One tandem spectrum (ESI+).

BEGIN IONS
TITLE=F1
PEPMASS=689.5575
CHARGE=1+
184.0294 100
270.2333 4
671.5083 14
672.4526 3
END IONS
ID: Best ion formula, uncertain: C38H78N2O6P+. This scan alone may not settle the call. (p = 0.81). Elutes at 17.2 min.

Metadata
Instrument: LTQ Velos ETD
Run type: pooled QC
Method: LC-MS/MS lipidomics, positive mode
Project: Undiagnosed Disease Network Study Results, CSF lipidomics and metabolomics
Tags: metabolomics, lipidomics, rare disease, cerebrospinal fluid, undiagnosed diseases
